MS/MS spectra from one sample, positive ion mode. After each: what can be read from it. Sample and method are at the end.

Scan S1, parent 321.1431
70.0652 / 7 (C4H8N+)
72.0812 / 7 (C4H10N+)
77.0061 / 8
86.0964 / 25 (C5H12N+)
91.9262 / 10
94.0323 / 8
122.0598 / 50 (C7H8NO+)
126.0222 / 6
136.0757 / 100 (C8H10NO+)
137.0792 / 8
148.0758 / 7 (C9H10NO+)
150.0549 / 73 (C8H8NO2+)
151.0594 / 6
164.0706 / 83 (C9H10NO2+)
166.0869 / 6 (C9H12NO2+)
168.0663 / 9 (C8H10NO3+)
175.2283 / 6
182.0814 / 55 (C9H12NO3+)
232.1643 / 6
243.1133 / 8 (C14H15N2O2+ (loss of C2H6O3))
285.1216 / 6 (C16H17N2O3+ (loss of 2 H2O))
303.1943 / 11
Tentative composition C16H21N2O5+. The call may need more than this one scan. RT 2.2 min.

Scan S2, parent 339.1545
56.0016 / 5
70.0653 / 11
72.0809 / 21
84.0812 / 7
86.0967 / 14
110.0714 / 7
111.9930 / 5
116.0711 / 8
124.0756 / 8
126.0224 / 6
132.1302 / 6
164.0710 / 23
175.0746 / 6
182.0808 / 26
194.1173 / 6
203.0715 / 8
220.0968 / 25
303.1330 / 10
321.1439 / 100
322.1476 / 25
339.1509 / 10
Ranked ion formulas (unconfirmed): C16H23N2O6+ (score 0.82, explains 77%). The first would be C16H22N2O6 as [M+H]+. Under C16H23N2O6+: fragment formulas: 321.1439 C16H21N2O5+, 303.1330 C16H19N2O4+, 220.0968 C12H14NO3+, 203.0715 C12H11O3+, 194.1173 C11H16NO2+, 182.0808 C9H12NO3+, 175.0746 C11H11O2+, 164.0710 C9H10NO2+, 124.0756 C7H10NO+, 116.0711 C5H10NO2+, 86.0967 C5H12N+, 84.0812 C5H10N+, 72.0809 C4H10N+, 70.0653 C4H8N+. Mass differences fit H2O to 321.1439. RT 2.2 min.

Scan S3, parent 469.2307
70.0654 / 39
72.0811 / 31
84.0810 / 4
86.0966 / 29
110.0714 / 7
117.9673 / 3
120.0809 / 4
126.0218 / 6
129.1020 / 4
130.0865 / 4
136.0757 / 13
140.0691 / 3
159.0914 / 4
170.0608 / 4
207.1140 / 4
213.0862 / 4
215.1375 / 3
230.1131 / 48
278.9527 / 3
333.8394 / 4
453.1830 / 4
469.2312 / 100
Fragments with one fitting formula: 159.0914 C10H11N2+, 130.0865 C6H12NO2+, 120.0809 C8H10N+, 86.0966 C5H12N+, 84.0810 C5H10N+, 72.0811 C4H10N+, 70.0654 C4H8N+. Possible markers: 86.0966 (leucine or isoleucine immonium), 70.0654 (proline immonium). RT 2.3 min.

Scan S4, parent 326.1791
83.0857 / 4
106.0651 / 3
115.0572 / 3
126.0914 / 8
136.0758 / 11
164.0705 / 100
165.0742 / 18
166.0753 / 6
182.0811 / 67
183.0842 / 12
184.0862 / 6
Ranked ion formulas (unconfirmed): C17H28NO3S+ (score 0.29, explains 86%). RT 2.4 min.

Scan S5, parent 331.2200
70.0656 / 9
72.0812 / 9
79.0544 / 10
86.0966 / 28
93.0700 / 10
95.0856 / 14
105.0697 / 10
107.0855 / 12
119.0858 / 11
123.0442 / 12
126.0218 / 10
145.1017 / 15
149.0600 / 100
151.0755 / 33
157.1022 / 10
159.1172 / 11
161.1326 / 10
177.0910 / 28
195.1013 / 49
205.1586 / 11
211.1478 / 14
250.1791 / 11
Fragments with one fitting formula: 161.1326 C12H17+, 159.1172 C12H15+, 157.1022 C12H13+, 145.1017 C11H13+, 119.0858 C9H11+, 107.0855 C8H11+, 105.0697 C8H9+, 95.0856 C7H11+, 93.0700 C7H9+, 86.0966 C5H12N+, 79.0544 C6H7+, 72.0812 C4H10N+, 70.0656 C4H8N+. Possible markers: 86.0966 (leucine or isoleucine immonium). RT 2.4 min.

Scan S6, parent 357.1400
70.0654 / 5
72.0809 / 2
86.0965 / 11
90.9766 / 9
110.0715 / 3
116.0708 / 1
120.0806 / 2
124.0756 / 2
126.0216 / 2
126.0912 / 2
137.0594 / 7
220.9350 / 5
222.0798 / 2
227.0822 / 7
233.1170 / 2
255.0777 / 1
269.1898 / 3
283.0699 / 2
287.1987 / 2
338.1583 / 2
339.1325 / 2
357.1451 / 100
Fragments with one fitting formula: 120.0806 C8H10N+, 116.0708 C5H10NO2+, 86.0965 C5H12N+, 72.0809 C4H10N+, 70.0654 C4H8N+. Possible markers: 86.0965 (leucine or isoleucine immonium), 70.0654 (proline immonium). RT 2.5 min.

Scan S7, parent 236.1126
57.0340 / 10 (C3H5O+)
57.0705 / 9 (C4H9+)
91.0543 / 3
95.0853 / 3
107.0856 / 4
112.0396 / 4
117.0546 / 5 (C5H9O3+)
124.0756 / 11
149.0600 / 4
159.0652 / 100 (C7H11O4+ (loss of C2H7NO2))
160.0684 / 11
177.0546 / 12
179.1068 / 9
183.9136 / 3
201.9226 / 8
213.9224 / 12
Likely triacetin, CC(=O)OCC(COC(C)=O)OC(C)=O (C9H14O6, [M+NH4]+). RT 2.6 min.
Ranked candidates for C9H14O6 [M+NH4]+: triacetin, CC(=O)OCC(COC(C)=O)OC(C)=O: 0.83 | other: 0.17

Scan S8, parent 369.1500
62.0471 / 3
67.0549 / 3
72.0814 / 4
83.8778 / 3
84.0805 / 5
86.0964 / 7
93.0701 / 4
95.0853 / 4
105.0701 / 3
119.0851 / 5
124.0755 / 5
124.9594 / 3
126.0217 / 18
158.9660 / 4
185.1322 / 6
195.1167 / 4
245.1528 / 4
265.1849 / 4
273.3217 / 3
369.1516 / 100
Fragments with one fitting formula: 119.0851 C9H11+, 105.0701 C8H9+, 95.0853 C7H11+, 93.0701 C7H9+, 86.0964 C5H12N+, 84.0805 C5H10N+, 72.0814 C4H10N+, 67.0549 C5H7+. Possible markers: 86.0964 (leucine or isoleucine immonium), 84.0805 (lysine or pipecolate immonium). RT 2.8 min.

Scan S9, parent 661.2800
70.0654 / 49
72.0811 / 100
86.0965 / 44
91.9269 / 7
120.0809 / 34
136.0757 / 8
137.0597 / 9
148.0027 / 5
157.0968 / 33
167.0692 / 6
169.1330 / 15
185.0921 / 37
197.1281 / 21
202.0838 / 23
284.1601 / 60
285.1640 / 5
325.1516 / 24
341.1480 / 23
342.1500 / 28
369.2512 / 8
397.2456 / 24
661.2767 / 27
Ranked ion formulas (unconfirmed): C29H45N2O15+ (score 0.10, explains 97%). Fragments with one fitting formula: 120.0809 C8H10N+, 86.0965 C5H12N+, 72.0811 C4H10N+, 70.0654 C4H8N+. Possible markers: 120.0809 (phenylalanine immonium), 86.0965 (leucine or isoleucine immonium), 70.0654 (proline immonium). RT 3.0 min.

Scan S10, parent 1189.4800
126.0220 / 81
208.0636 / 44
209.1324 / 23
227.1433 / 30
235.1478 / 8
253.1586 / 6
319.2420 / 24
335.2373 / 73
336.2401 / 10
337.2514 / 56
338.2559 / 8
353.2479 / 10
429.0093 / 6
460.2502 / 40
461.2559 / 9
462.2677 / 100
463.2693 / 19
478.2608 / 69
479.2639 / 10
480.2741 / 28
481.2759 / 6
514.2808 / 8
Not annotated. RT 3.0 min.

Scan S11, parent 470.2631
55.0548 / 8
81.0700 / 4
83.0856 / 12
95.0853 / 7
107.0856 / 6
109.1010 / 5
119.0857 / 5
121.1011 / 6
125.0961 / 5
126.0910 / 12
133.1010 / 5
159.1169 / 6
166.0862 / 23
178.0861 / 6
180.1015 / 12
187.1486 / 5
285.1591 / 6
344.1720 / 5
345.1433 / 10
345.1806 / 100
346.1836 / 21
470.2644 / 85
Fragments with one fitting formula: 159.1169 C12H15+, 121.1011 C9H13+, 109.1010 C8H13+, 107.0856 C8H11+, 95.0853 C7H11+, 83.0856 C6H11+, 55.0548 C4H7+. RT 3.1 min.

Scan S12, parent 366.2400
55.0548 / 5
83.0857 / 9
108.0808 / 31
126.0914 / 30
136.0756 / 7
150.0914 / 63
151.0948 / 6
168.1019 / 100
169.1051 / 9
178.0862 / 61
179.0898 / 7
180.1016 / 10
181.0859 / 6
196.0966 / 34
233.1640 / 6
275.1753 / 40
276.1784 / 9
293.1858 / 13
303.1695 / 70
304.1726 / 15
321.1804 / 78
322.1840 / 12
Fragments with one fitting formula: 108.0808 C7H10N+, 83.0857 C6H11+, 55.0548 C4H7+. RT 3.1 min.

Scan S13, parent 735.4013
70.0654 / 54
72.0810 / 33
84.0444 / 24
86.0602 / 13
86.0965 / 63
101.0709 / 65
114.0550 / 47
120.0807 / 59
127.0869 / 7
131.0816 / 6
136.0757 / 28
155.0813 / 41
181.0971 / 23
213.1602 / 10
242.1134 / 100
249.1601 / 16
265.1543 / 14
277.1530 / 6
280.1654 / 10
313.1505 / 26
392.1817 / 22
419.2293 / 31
Fragments with one fitting formula: 127.0869 C6H11N2O+, 120.0807 C8H10N+, 114.0550 C5H8NO2+, 101.0709 C4H9N2O+, 86.0965 C5H12N+, 86.0602 C4H8NO+, 84.0444 C4H6NO+, 72.0810 C4H10N+, 70.0654 C4H8N+. Possible markers: 120.0807 (phenylalanine immonium), 86.0965 (leucine or isoleucine immonium), 84.0444 (glutamate or glutamine fragment). RT 3.1 min.

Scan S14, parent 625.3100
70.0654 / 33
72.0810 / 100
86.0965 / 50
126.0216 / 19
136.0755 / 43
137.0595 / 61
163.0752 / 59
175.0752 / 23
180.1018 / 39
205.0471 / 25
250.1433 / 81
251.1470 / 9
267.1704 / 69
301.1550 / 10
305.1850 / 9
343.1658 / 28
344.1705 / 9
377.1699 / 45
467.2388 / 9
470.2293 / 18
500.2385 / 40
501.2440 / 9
Fragments with one fitting formula: 86.0965 C5H12N+, 72.0810 C4H10N+, 70.0654 C4H8N+. Possible markers: 86.0965 (leucine or isoleucine immonium), 70.0654 (proline immonium). RT 3.2 min.

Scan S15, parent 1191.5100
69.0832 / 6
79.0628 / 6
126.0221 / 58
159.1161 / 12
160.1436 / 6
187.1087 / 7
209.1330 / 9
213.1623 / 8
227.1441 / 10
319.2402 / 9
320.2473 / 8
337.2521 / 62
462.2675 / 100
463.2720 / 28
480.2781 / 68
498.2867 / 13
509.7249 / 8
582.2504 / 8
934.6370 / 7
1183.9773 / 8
Fragments with one fitting formula: 160.1436 C7H18N3O+, 159.1161 C12H15+. RT 3.2 min.

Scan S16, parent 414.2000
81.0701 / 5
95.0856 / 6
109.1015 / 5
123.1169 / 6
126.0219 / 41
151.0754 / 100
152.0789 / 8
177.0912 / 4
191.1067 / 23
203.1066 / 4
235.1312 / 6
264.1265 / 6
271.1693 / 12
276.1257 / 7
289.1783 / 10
Fragments with one fitting formula: 123.1169 C9H15+, 109.1015 C8H13+, 95.0856 C7H11+, 81.0701 C6H9+. RT 3.4 min.

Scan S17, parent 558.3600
81.0699 / 25 (C6H9+)
95.0855 / 19 (C7H11+)
109.1010 / 26 (C8H13+)
126.0215 / 47
133.1014 / 21 (C10H13+)
135.1168 / 20 (C10H15+)
143.0701 / 20 (C7H11O3+)
145.1013 / 28 (C11H13+)
147.1166 / 22 (C11H15+)
159.1173 / 42 (C12H15+)
161.1323 / 21 (C12H17+)
173.1324 / 28 (C13H17+)
175.1481 / 21 (C13H19+)
185.1319 / 19 (C14H17+)
187.1486 / 25 (C14H19+)
199.1483 / 20 (C15H19+)
213.1639 / 21 (C16H21+)
355.2626 / 100
356.2664 / 26
373.2744 / 59
374.2778 / 24
504.3122 / 31
C29H52NO9+; most likely C29H48O9 as [M+NH4]+. No structure assigned. Likely class: Steroids and steroid derivatives. RT 3.7 min.

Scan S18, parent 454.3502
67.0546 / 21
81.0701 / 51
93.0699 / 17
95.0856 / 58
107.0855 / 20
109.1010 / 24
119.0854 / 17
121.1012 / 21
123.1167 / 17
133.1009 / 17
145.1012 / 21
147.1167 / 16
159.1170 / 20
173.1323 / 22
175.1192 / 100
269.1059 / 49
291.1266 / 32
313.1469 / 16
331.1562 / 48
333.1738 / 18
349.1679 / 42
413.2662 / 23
Ranked ion formulas (unconfirmed): C26H48NO5+ (score 0.13, explains 68%). Fragments with one fitting formula: 173.1323 C13H17+, 159.1170 C12H15+, 147.1167 C11H15+, 145.1012 C11H13+, 133.1009 C10H13+, 123.1167 C9H15+, 121.1012 C9H13+, 119.0854 C9H11+, 109.1010 C8H13+, 107.0855 C8H11+, 95.0856 C7H11+, 93.0699 C7H9+, 81.0701 C6H9+, 67.0546 C5H7+. RT 3.8 min.

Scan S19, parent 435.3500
81.0701 / 38 (C6H9+)
95.0857 / 43 (C7H11+)
107.0856 / 37 (C8H11+)
109.1012 / 46 (C8H13+)
119.0856 / 51 (C9H11+)
121.1012 / 35 (C9H13+)
133.1010 / 39 (C10H13+)
135.1169 / 27 (C10H15+)
145.1012 / 40 (C11H13+)
147.1167 / 32 (C11H15+)
159.1169 / 43 (C12H15+)
161.1327 / 25 (C12H17+)
187.1483 / 23 (C14H19+)
189.1635 / 49 (C14H21+)
199.1479 / 28 (C15H19+)
201.1634 / 54 (C15H21+)
213.1640 / 35 (C16H21+)
255.2097 / 27
381.3159 / 51 (C27H41O+ (loss of 3 H2O))
399.3263 / 100 (C27H43O2+ (loss of 2 H2O))
400.3290 / 28
417.3362 / 25 (C27H45O3+ (loss of H2O))
Likely Latimerol, CC(CCCC(CO)CO)C1CCC2C3C(O)CC4CC(O)CCC4(C)C3CC(O)C12C or a close isomer (C27H48O5, [M+H-H2O]+). Likely class: Steroids and steroid derivatives. RT 3.8 min.

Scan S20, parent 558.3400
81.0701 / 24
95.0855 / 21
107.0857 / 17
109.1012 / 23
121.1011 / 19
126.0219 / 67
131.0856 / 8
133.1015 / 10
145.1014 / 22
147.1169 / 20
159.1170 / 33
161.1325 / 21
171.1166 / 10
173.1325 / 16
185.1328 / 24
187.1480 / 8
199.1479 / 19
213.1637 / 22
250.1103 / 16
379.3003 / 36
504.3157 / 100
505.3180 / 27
Ranked ion formulas (unconfirmed): C25H53NO10P+ (score 0.11, explains 100%). Fragments with one fitting formula: 173.1325 C13H17+, 171.1166 C13H15+, 161.1325 C12H17+, 159.1170 C12H15+, 147.1169 C11H15+, 145.1014 C11H13+, 133.1015 C10H13+, 131.0856 C10H11+, 121.1011 C9H13+, 109.1012 C8H13+, 107.0857 C8H11+, 95.0855 C7H11+, 81.0701 C6H9+. RT 3.8 min.

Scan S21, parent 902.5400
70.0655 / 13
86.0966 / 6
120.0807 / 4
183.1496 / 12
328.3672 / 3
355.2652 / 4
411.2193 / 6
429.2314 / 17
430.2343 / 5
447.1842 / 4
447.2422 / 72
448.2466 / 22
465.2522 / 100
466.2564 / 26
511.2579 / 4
Fragments with one fitting formula: 86.0966 C5H12N+, 70.0655 C4H8N+. RT 3.9 min.

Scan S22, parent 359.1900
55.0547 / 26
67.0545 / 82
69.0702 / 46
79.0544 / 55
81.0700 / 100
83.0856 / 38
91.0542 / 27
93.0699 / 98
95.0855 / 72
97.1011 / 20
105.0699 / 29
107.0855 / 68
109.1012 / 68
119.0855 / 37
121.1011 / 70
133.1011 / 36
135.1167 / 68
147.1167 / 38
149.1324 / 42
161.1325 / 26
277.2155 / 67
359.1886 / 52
Ranked ion formulas (unconfirmed): C14H31O10+ (score 0.20, explains 94%). Fragments with one fitting formula: 161.1325 C12H17+, 149.1324 C11H17+, 147.1167 C11H15+, 135.1167 C10H15+, 133.1011 C10H13+, 121.1011 C9H13+, 119.0855 C9H11+, 109.1012 C8H13+, 107.0855 C8H11+, 105.0699 C8H9+, 97.1011 C7H13+, 95.0855 C7H11+, 93.0699 C7H9+, 91.0542 C7H7+, 83.0856 C6H11+, 81.0700 C6H9+, 79.0544 C6H7+, 69.0702 C5H9+, 67.0545 C5H7+, 55.0547 C4H7+. Possible markers: 91.0542 (benzyl or tropylium). RT 3.9 min.

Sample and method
Organism: Mus musculus
MS platform: Q Exactive
Preparation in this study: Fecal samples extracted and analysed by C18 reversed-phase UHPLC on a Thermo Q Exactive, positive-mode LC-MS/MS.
Time: before sleep disruption
Treatment: control (no sleep disruption)
Method: C18 RP UHPLC, Q Exactive, positive mode
Medium: high-fat diet
Strain: C57BL/6N
Material: feces
Latitude and longitude as deposited: 42.06 N, 87.67 W
Dataset: ONR MouseStudy
Tags: Sleep Disruption
